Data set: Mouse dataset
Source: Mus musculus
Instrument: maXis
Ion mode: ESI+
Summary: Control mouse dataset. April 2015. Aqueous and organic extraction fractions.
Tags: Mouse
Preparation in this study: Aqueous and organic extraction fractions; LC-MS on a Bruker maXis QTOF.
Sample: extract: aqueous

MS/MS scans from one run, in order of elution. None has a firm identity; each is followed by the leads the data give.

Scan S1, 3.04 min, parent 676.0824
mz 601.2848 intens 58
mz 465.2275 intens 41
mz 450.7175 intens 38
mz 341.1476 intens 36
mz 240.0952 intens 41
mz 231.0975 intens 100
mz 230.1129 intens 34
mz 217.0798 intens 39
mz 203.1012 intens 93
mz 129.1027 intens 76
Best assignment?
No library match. Formula: undetermined.

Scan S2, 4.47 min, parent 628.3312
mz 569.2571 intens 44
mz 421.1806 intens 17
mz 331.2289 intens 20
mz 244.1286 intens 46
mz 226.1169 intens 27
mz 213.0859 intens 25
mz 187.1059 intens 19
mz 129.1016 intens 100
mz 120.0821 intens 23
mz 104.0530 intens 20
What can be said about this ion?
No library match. Formula: undetermined. Neutral losses: C3H9N to 569.2571.

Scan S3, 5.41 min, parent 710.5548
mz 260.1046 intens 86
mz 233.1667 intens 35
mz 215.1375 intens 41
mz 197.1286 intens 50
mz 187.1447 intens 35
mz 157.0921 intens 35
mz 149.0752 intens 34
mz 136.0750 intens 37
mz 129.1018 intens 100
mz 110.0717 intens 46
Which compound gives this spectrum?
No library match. Formula: undetermined.

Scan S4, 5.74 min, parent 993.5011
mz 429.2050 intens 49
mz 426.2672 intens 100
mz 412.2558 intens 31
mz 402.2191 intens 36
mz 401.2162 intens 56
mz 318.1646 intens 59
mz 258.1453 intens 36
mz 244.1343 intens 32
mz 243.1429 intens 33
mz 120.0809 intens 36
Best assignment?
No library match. Formula: undetermined. By mass alone: 120.0809 C8H10N+. Often a marker: 120.0809 (phenylalanine immonium); isomers are possible.

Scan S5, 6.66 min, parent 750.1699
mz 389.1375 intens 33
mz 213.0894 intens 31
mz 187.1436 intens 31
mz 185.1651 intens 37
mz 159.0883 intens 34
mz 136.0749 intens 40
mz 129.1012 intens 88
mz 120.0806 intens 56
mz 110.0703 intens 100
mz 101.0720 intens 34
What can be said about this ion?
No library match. Formula: undetermined. By mass alone: 101.0720 C4H9N2O+.

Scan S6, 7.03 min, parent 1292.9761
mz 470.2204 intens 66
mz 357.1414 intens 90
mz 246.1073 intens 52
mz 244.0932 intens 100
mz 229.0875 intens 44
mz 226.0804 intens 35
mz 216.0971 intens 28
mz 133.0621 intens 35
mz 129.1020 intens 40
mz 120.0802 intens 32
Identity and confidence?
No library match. Formula: undetermined.

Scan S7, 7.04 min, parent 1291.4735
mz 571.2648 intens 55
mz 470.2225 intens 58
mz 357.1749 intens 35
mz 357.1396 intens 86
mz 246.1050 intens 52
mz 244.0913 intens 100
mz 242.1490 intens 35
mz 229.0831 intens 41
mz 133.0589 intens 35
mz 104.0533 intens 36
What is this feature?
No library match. Formula: undetermined.

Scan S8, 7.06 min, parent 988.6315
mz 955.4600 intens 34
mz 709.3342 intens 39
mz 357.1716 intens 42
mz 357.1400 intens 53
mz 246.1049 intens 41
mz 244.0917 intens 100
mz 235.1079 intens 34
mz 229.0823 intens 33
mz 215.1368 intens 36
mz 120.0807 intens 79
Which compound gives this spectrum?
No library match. Formula: undetermined.

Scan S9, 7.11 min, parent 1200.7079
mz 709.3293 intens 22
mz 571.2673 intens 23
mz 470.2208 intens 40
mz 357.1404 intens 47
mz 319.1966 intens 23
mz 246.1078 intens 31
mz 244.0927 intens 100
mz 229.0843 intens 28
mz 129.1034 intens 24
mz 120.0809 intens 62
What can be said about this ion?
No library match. Formula: undetermined. By mass alone: 129.1034 C6H13N2O+, 120.0809 C8H10N+. Often a marker: 120.0809 (phenylalanine immonium); isomers are possible.

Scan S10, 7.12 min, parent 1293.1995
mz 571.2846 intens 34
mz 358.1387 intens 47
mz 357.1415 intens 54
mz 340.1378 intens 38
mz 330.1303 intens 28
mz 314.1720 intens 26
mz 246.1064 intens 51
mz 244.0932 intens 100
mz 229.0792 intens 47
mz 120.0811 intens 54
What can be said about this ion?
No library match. Formula: undetermined. By mass alone: 120.0811 C8H10N+. Often a marker: 120.0811 (phenylalanine immonium); isomers are possible.

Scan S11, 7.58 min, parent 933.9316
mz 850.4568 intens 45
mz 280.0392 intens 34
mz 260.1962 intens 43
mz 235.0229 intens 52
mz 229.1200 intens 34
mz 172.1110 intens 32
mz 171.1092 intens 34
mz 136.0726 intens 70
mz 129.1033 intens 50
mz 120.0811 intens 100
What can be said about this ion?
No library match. Formula: undetermined. By mass alone: 120.0811 C8H10N+. Often a marker: 120.0811 (phenylalanine immonium); isomers are possible.

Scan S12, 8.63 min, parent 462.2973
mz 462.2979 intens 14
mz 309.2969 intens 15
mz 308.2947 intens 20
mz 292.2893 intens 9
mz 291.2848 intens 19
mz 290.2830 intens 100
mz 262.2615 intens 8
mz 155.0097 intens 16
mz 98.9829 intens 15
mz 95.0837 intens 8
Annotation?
Likely the lipid LPE O-18:3 (C23H44NO6P, [M+H]+). Estimated probability 0.83.
Assigned peaks: 98.9829 H4O4P+; 155.0097 C3H8O5P+; 290.2830 C20H36N+; 308.2947 C20H38NO+; 462.2979 C23H45NO6P+ (precursor)

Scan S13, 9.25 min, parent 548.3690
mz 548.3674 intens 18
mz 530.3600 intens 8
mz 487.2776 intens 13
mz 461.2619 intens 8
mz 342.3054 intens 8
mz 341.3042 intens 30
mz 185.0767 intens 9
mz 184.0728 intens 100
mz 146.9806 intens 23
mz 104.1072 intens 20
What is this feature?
Tentatively the lipid LPC 20:2 (C28H54NO7P, [M+H]+). Estimated probability 0.70.
Assigned peaks: 104.1072 C5H14NO+; 341.3042 C21H41O3+; 530.3600 C28H53NO6P+ loss of H2O; 548.3674 C28H55NO7P+ (precursor)

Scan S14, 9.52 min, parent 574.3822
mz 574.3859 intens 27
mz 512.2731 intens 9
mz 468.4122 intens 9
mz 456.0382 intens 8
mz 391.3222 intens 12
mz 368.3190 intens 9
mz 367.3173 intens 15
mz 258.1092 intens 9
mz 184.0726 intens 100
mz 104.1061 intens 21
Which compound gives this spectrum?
Tentatively the lipid LPC 22:3 (C30H56NO7P, [M+H]+). Estimated probability 0.56.
Assigned peaks: 104.1061 C5H14NO+; 258.1092 C8H21NO6P+; 368.3190 C22H42NO3+; 391.3222 C25H43O3+; 574.3859 C30H57NO7P+ (precursor)

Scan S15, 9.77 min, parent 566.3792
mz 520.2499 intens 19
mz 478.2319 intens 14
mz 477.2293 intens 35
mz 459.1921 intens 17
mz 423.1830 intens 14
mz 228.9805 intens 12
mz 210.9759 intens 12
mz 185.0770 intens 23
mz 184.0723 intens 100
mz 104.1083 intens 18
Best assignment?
Best ion formula, uncertain: C28H57NO8P+. Much of the strong signal is not assigned to this ion.

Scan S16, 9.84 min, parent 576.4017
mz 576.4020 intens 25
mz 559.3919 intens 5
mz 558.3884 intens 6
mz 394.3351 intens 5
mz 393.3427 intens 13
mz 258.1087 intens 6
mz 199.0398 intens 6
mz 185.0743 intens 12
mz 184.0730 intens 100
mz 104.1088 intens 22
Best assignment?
Likely the lipid LPC 22:2 (C30H58NO7P, [M+H]+). Estimated probability 0.72.
Assigned peaks: 199.0398 C12H7O3+; 258.1087 C8H21NO6P+; 558.3884 C30H57NO6P+ loss of H2O; 576.4020 C30H59NO7P+ (precursor)

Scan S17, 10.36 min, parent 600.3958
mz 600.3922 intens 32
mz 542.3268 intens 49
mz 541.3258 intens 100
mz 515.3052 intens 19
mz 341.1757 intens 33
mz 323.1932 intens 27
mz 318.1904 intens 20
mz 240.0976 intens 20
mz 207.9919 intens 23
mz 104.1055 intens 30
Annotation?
Best ion formula, uncertain: C30H60NNaO7P+. This scan alone may not settle the call.

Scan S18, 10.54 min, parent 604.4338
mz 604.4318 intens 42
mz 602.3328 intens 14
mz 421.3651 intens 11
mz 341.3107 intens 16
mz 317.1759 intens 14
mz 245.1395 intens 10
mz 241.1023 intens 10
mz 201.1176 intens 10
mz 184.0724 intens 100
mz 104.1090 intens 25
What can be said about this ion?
Likely the lipid PC O-24:2 (C32H62NO7P, [M+H]+). Estimated probability 0.76.
Assigned peaks: 317.1759 C19H25O4+; 421.3651 C27H49O3+; 604.4318 C32H63NO7P+ (precursor)

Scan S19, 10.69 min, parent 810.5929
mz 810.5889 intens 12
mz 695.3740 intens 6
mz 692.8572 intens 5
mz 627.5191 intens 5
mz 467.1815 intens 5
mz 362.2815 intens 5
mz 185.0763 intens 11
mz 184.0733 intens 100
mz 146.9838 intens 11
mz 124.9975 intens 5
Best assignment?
Ion C46H85NO8P+, likely [M+H]+ of C46H84NO8P; structure open. Estimated probability 0.76.
Assigned peaks: 146.9838 C4H4O4P+

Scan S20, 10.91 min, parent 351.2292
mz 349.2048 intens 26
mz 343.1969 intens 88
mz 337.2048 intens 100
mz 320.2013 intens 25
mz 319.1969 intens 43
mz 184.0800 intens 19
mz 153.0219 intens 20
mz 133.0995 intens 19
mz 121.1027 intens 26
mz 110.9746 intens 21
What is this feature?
Composition C22H32NaO2+; not identified further. This ion alone may not settle the call. Much of the strong signal is not assigned to this ion.

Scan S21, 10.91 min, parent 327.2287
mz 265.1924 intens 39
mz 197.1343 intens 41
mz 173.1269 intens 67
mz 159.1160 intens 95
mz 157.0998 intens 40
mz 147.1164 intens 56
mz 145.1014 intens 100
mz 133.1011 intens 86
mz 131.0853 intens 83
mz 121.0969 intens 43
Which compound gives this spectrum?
Best ion formula, uncertain: C20H32NaO2+. This scan alone may not settle the call. Estimated probability 0.83.
Assigned peaks: 131.0853 C10H11+; 133.1011 C10H13+; 145.1014 C11H13+; 147.1164 C11H15+

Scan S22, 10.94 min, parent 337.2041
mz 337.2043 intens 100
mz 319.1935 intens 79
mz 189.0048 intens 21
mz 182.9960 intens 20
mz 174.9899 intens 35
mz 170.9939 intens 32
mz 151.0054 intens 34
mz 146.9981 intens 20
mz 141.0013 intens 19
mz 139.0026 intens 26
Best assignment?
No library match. Formula: undetermined. Neutral losses: H2O to 319.1935.

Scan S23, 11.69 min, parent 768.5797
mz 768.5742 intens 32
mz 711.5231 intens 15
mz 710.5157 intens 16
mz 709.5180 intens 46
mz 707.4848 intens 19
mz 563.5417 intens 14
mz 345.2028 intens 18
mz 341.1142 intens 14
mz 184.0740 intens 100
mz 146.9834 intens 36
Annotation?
Best ion formula, uncertain: C42H84NNaO7P+. This scan alone may not settle the call.

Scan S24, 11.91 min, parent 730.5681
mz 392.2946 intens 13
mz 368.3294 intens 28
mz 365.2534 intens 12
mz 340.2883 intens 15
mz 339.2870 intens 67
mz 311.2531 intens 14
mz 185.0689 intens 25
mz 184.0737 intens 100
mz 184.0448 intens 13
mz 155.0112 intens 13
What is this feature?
Composition C41H81NO7P+; not identified further. This scan alone may not settle the call. Estimated probability 0.93.
Assigned peaks: 155.0112 C3H8O5P+; 339.2870 C21H39O3+; 368.3294 C26H42N+

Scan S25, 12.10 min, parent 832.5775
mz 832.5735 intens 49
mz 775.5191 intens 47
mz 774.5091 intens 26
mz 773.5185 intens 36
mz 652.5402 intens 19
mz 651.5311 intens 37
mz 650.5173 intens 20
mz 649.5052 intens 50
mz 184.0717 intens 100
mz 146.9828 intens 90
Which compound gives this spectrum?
Likely the lipid PC 40:7 (C48H82NO8P, [M+H]+). This scan alone may not settle the call. Estimated probability 0.71.
Assigned peaks: 146.9828 C4H4O4P+; 773.5185 C45H74O8P+ loss of C3H9N; 774.5091 C44H73NO8P+ loss of C4H10

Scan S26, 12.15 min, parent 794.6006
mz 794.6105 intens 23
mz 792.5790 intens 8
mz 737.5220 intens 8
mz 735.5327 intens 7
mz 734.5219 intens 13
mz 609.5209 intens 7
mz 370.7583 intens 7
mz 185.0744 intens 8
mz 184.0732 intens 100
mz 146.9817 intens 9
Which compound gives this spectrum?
Best ion formula, uncertain: C46H85NO7P+. Estimated probability 0.59.
Assigned peaks: 735.5327 C43H76O7P+ loss of C3H9N; 794.6105 C46H85NO7P+ (precursor)

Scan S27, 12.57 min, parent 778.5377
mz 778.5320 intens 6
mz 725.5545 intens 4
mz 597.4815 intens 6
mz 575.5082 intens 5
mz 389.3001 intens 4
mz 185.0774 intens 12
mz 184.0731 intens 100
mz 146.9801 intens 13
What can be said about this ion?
Ion C44H77NO8P+, likely [M+H]+ of C44H76NO8P; structure open. Class: Glycerophospholipids. Estimated probability 0.92.
Assigned peaks: 575.5082 C37H67O4+; 778.5320 C44H77NO8P+ (precursor)

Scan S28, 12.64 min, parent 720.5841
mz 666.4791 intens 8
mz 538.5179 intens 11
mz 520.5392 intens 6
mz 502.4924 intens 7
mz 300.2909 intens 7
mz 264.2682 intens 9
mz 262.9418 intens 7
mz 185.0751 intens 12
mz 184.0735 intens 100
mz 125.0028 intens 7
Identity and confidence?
Likely the lipid PC O-32:0 (C40H82NO7P, [M+H]+). Estimated probability 0.76.
Assigned peaks: 264.2682 C18H34N+; 300.2909 C18H38NO2+; 538.5179 C34H68NO3+

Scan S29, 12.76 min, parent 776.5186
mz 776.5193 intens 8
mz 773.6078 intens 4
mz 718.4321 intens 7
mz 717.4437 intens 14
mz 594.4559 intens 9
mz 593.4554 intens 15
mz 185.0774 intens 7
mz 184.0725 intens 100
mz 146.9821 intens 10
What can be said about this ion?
Best ion formula, uncertain: C42H76NNaO8P+. Estimated probability 0.75.
Assigned peaks: 146.9821 C2H5NaO4P+; 717.4437 C39H67NaO8P+ loss of C3H9N; 776.5193 C42H76NNaO8P+ (precursor)

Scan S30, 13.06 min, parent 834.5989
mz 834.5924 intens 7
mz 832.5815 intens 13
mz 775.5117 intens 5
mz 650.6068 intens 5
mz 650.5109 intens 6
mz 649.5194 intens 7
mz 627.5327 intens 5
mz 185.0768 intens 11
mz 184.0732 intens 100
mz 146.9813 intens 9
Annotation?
Ion C48H85NO8P+, likely [M+H]+ of C48H84NO8P; structure open. Estimated probability 0.92.
Assigned peaks: 650.6068 C41H80NO4+; 834.5924 C48H85NO8P+ (precursor)

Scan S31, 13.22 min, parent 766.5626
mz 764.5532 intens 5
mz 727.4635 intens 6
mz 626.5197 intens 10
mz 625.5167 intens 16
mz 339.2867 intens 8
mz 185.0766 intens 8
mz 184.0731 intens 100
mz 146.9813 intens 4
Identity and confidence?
Likely the lipid PC 32:0;O2 (C40H80NO10P, [M+H]+). This scan alone may not settle the call. Estimated probability 0.71.
Assigned peaks: 339.2867 C21H39O3+; 625.5167 C34H74O7P+

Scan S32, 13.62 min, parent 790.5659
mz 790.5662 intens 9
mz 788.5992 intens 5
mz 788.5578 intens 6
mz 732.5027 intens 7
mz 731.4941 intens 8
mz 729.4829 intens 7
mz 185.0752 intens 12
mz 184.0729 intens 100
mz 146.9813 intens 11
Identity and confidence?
Best ion formula, uncertain: C44H82NNaO7P+. Class: Glycerophospholipids. Estimated probability 0.74.
Assigned peaks: 146.9813 C2H5NaO4P+; 731.4941 C41H73NaO7P+ loss of C3H9N; 790.5662 C44H82NNaO7P+ (precursor)

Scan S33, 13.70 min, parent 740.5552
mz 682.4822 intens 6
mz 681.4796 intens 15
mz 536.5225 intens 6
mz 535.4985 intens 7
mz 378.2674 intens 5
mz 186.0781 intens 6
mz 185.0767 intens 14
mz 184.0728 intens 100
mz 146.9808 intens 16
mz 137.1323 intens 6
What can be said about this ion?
Likely the lipid PC O-34:4 (C42H78NO7P, [M+H]+). Estimated probability 0.76.
Assigned peaks: 137.1323 C10H17+; 536.5225 C38H66N+; 681.4796 C39H70O7P+ loss of C3H9N

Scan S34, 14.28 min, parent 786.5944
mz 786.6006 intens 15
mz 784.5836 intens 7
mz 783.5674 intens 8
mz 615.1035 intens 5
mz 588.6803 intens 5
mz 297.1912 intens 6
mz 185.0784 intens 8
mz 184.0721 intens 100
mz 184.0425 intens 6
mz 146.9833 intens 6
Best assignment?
Best ion formula, uncertain: C44H85NO8P+. Class: Glycerophospholipids. Estimated probability 0.89.
Assigned peaks: 146.9833 C4H4O4P+; 786.6006 C44H85NO8P+ (precursor)
